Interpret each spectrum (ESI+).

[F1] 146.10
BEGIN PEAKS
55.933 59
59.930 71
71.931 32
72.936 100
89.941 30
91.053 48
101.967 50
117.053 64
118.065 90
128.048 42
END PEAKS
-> Likely inorganic or metal-containing ion. This scan alone may not settle the call. Confidence 0.78. Retention time: 4.2 min.

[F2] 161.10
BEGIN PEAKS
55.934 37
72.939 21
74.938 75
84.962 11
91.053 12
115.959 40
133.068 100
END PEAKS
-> Likely inorganic or metal-containing ion. This scan alone may not settle the call. Confidence 0.78. Retention time: 4.3 min.

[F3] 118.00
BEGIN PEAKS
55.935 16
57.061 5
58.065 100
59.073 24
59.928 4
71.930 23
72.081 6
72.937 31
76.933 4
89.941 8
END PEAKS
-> Likely inorganic or metal-containing ion. Confidence 0.80. Retention time: 4.3 min.

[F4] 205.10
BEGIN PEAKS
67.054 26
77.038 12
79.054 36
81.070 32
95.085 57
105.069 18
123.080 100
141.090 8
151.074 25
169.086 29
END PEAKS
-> Likely inorganic or metal-containing ion. This scan alone may not settle the call. Confidence 0.78. Retention time: 4.3 min.

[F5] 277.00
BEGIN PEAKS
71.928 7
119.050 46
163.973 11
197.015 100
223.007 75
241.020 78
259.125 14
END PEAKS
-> Likely inorganic or metal-containing ion. This scan alone may not settle the call. Confidence 0.78. Retention time: 4.3 min.

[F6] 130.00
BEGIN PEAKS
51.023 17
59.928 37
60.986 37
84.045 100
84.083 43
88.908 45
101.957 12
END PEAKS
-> Likely inorganic or metal-containing ion. This scan alone may not settle the call. Confidence 0.78. Retention time: 4.3 min.

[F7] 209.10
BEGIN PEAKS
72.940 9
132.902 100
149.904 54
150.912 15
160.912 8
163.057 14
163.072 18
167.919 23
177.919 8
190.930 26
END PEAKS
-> Likely inorganic or metal-containing ion. Confidence 0.80. Retention time: 4.3 min.

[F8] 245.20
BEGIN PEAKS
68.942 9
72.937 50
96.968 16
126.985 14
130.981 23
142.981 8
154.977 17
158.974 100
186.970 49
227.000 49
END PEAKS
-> Likely inorganic or metal-containing ion. Confidence 0.80. Retention time: 4.3 min.

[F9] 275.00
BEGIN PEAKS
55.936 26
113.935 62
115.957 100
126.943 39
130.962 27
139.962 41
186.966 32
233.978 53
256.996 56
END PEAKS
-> Likely inorganic or metal-containing ion. This scan alone may not settle the call. Confidence 0.78. Retention time: 4.3 min.

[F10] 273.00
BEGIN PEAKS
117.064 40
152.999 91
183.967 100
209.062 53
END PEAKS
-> Likely inorganic or metal-containing ion. This scan alone may not settle the call. Confidence 0.78. The spectrum may be mixed. Retention time: 4.3 min.

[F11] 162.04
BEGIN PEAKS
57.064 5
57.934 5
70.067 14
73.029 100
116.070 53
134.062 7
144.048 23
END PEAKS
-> Low-mass fragments fit 73.029 C3H5O2+. No formula scored well. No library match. Retention time: 4.3 min.

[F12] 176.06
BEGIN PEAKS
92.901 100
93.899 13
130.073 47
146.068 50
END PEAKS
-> Likely inorganic or metal-containing ion. This scan alone may not settle the call. Confidence 0.78. The spectrum may be mixed. Retention time: 4.3 min.

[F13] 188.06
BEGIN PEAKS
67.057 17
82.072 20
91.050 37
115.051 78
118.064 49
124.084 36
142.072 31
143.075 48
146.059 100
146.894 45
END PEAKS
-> Likely inorganic or metal-containing ion. This scan alone may not settle the call. Confidence 0.78. Retention time: 4.3 min.

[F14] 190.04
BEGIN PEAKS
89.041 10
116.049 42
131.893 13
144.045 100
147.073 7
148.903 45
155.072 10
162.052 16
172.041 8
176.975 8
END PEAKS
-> Likely inorganic or metal-containing ion. This scan alone may not settle the call. Confidence 0.78. Retention time: 4.3 min.

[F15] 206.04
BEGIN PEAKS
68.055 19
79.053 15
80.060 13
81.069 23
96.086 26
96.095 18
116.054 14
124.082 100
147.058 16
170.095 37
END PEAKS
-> Likely siloxane background ion. This scan alone may not settle the call. Confidence 0.93. Retention time: 4.3 min.

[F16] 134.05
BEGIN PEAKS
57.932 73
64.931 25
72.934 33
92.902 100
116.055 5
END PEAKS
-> Likely inorganic or metal-containing ion. This scan alone may not settle the call. Confidence 0.78. Retention time: 4.3 min.

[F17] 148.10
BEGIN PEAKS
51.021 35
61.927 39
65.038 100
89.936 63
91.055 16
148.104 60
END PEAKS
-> Likely inorganic or metal-containing ion. This scan alone may not settle the call. Confidence 0.78. Retention time: 4.3 min.

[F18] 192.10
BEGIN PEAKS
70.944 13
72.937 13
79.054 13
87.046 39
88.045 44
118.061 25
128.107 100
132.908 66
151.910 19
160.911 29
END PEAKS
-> Likely inorganic or metal-containing ion. This scan alone may not settle the call. Confidence 0.78. Retention time: 4.3 min.

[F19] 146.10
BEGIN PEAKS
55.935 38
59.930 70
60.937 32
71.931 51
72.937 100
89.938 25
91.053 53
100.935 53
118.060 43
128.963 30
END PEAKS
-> Likely inorganic or metal-containing ion. Confidence 0.80. Retention time: 4.3 min.

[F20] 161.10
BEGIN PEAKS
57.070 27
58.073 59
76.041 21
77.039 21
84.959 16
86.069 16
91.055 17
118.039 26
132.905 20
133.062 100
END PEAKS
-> Likely inorganic or metal-containing ion. This scan alone may not settle the call. Confidence 0.78. Retention time: 4.3 min.

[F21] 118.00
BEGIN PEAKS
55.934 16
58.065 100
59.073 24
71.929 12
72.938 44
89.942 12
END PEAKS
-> Likely inorganic or metal-containing ion. Confidence 0.80. Retention time: 4.3 min.

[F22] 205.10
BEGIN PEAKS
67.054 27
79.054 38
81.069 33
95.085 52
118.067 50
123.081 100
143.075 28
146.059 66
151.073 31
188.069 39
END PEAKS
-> Likely inorganic or metal-containing ion. This scan alone may not settle the call. Confidence 0.78. Retention time: 4.3 min.

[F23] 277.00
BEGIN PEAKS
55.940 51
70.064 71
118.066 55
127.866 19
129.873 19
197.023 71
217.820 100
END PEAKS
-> Likely inorganic or metal-containing ion. This scan alone may not settle the call. Confidence 0.78. Retention time: 4.3 min.

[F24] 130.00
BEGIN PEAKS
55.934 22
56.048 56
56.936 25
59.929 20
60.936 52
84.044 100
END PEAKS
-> Likely inorganic or metal-containing ion. Confidence 0.80. Retention time: 4.3 min.

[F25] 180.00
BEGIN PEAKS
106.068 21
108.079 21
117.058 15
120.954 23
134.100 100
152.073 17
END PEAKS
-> Likely inorganic or metal-containing ion. This scan alone may not settle the call. Confidence 0.78. Retention time: 4.3 min.

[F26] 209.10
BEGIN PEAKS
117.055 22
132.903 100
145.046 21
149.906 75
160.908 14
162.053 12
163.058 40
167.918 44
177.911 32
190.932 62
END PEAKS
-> Likely inorganic or metal-containing ion. Confidence 0.80. Retention time: 4.3 min.

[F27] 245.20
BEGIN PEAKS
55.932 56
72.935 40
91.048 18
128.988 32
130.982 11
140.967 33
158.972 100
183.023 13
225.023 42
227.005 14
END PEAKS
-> Likely inorganic or metal-containing ion. This scan alone may not settle the call. Confidence 0.78. Retention time: 4.3 min.

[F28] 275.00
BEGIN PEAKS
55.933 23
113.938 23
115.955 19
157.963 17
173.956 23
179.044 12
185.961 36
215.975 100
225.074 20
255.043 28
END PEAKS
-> Likely inorganic or metal-containing ion. This scan alone may not settle the call. Confidence 0.78. The spectrum may be mixed. Retention time: 4.3 min.

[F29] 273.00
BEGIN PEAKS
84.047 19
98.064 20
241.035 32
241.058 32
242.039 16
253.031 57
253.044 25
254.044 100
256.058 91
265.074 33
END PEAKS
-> Likely inorganic or metal-containing ion. This scan alone may not settle the call. Confidence 0.78. Retention time: 4.3 min.

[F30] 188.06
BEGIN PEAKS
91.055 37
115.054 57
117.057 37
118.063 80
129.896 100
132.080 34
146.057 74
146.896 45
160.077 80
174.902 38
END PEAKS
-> Likely inorganic or metal-containing ion. This scan alone may not settle the call. Confidence 0.78. Retention time: 4.3 min.

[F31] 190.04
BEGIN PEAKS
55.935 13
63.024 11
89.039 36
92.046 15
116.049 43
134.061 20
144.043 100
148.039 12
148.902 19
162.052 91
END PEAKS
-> Likely inorganic or metal-containing ion. This scan alone may not settle the call. Confidence 0.78. Retention time: 4.3 min.

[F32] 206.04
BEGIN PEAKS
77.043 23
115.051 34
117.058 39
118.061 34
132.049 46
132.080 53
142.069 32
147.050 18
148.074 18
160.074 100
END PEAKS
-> Likely inorganic or metal-containing ion. This scan alone may not settle the call. Confidence 0.78. Retention time: 4.3 min.

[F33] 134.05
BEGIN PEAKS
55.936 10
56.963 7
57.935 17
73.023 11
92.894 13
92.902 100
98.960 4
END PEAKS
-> Likely inorganic or metal-containing ion. This scan alone may not settle the call. Confidence 0.78. Retention time: 4.3 min.

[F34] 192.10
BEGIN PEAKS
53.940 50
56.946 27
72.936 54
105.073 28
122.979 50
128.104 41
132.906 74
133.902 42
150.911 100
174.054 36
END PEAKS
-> Likely inorganic or metal-containing ion. This scan alone may not settle the call. Confidence 0.78. Retention time: 4.3 min.

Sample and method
Organism: Mus musculus
Mass spectrometer: ABI Sciex 5600 TripleTOF
Preparation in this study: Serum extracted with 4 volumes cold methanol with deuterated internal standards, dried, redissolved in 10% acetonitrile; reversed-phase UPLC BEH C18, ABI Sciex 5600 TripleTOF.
Sample: genotype: wild type; material: serum; treatment: none (chow diet); chromatography: Reversed phase; ACQUITY UPLC BEH C18 (100 x 2.1mm,1.7um)
Project: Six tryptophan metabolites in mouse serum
